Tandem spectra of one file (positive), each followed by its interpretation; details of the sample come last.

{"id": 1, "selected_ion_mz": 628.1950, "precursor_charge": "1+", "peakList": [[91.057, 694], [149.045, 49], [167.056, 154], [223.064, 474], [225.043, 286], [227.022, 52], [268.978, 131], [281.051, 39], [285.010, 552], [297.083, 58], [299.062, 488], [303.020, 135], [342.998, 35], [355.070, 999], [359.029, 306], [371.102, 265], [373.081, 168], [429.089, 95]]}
Likely siloxane background ion. Estimated probability 0.95. RT 723 s.

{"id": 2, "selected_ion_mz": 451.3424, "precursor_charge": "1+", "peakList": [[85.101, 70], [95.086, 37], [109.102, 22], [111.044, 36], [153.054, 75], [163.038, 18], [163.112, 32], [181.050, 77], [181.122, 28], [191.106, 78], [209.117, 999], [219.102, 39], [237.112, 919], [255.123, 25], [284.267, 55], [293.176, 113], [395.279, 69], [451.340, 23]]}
Tentative formulas, best first: C27H47O5+ 0.90. Assuming C27H47O5+: peaks explained: 395.279 C23H39O5+, 293.176 C17H25O4+, 237.112 C13H17O4+, 209.117 C12H17O3+, 191.106 C12H15O2+, 181.050 C9H9O4+, 153.054 C8H9O3+, 85.101 C6H13+. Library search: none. RT 724 s.

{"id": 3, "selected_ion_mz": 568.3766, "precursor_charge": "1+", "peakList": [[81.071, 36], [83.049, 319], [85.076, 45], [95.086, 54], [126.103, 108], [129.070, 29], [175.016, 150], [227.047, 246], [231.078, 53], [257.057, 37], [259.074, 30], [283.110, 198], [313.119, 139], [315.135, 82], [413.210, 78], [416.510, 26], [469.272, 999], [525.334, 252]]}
Tentative formulas, best first: C31H55NO6P+ 0.78. Top candidate: [M+H]+ of C31H54NO6P. Assuming C31H55NO6P+: main product ions: 525.334 C29H50O6P+, 469.272 C25H42O6P+, 413.210 C21H34O6P+, 315.135 C15H24O5P+, 313.119 C15H22O5P+, 283.110 C14H20O4P+, 231.078 C10H16O4P+, 227.047 C10H12O4P+, 175.016 C6H8O4P+, 95.086 C7H11+, 83.049 C5H7O+. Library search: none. RT 733 s.

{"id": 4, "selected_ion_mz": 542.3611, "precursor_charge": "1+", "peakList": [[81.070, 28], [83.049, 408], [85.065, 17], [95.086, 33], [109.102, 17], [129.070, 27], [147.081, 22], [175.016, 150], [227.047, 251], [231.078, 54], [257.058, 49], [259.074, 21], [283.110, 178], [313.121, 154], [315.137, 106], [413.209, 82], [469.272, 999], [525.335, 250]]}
Ion C29H53NO6P+, likely [M+NH4]+ of C29H49O6P; structure open. Estimated probability 0.81. RT 733 s.
Annotated peaks: 525.335 C29H50O6P+ (loss of NH3); 469.272 C25H42O6P+ (loss of C4H11N); 413.209 C21H34O6P+ (loss of C8H19N); 315.137 C15H24O5P+; 313.121 C15H22O5P+; 283.110 C14H20O4P+; 257.058 C11H14O5P+; 231.078 C10H16O4P+; 227.047 C10H12O4P+; 175.016 C6H8O4P+; 83.049 C5H7O+

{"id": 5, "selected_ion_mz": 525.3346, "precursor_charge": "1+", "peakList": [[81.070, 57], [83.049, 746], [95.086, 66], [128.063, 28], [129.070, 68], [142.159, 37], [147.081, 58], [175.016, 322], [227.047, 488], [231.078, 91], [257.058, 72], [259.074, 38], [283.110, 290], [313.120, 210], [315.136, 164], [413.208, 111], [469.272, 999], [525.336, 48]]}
Ion formula probably C29H50O6P+. This ion alone may not settle the call. Estimated probability 0.79. RT 733 s.
Annotated peaks: 525.336 precursor; 469.272 C25H42O6P+ (loss of C4H8); 413.208 C21H34O6P+ (loss of C8H16); 315.136 C15H24O5P+; 313.120 C15H22O5P+; 283.110 C14H20O4P+; 257.058 C11H14O5P+; 231.078 C10H16O4P+; 227.047 C10H12O4P+; 175.016 C6H8O4P+; 147.081 C10H11O+; 129.070 C10H9+; 95.086 C7H11+; 83.049 C5H7O+; 81.070 C6H9+

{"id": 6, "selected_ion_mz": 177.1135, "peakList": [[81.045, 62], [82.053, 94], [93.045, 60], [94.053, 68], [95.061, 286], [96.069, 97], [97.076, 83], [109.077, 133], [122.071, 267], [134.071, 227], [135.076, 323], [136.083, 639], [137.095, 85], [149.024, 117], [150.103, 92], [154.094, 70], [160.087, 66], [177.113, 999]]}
Ion formula C9H13N4+; adduct and structure open. Estimated probability 1.00. RT 753 s.
Annotated peaks: 177.113 precursor; 160.087 C9H10N3+ (loss of NH3); 150.103 C8H12N3+ (loss of HCN); 137.095 C7H11N3+•; 134.071 C7H8N3+ (loss of C2H5N); 122.071 C6H8N3+ (loss of C3H5N); 109.077 C6H9N2+ (loss of C3H4N2); 97.076 C5H9N2+ (loss of C4H4N2); 95.061 C5H7N2+ (loss of C4H6N2); 94.053 C5H6N2+•; 93.045 C5H5N2+ (loss of C4H8N2); 81.045 C4H5N2+ (loss of C5H8N2)

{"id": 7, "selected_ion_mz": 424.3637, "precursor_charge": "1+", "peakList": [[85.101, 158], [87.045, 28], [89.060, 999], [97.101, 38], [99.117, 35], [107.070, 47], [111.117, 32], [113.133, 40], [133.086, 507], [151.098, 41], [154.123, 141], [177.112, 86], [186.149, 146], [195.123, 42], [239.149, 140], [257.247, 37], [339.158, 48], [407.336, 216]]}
[M+NH4]+ of C22H46O6; probably Laureth-5, CCCCCCCCCCCCOCCOCCOCCOCCOCCO or a near isomer. Likely class: Organooxygen compounds. Estimated probability 0.81. RT 763 s.
Structure candidates for C22H46O6 [M+NH4]+, most likely first: Laureth-5, CCCCCCCCCCCCOCCOCCOCCOCCOCCO: 81%; other: 19%
Annotated peaks: 407.336 C22H47O6+ (loss of NH3); 239.149 C10H23O6+ (loss of C12H27N); 195.123 C8H19O5+; 186.149 C10H20NO2+; 154.123 C9H16NO+; 151.098 C6H15O4+; 107.070 C4H11O3+; 85.101 C6H13+

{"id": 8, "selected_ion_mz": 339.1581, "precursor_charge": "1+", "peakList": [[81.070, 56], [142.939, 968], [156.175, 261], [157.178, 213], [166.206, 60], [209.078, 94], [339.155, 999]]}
Low-mass fragments fit 156.175 C10H22N+, 81.070 C6H9+. Formula: undetermined. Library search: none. RT 779 s.

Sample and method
Source given for the study: environmental samples
Instrument: Q Exactive
Sample: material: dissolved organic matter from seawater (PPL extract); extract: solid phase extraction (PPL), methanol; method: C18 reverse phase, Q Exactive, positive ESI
Project: Lab ETNP 2017 and 2018
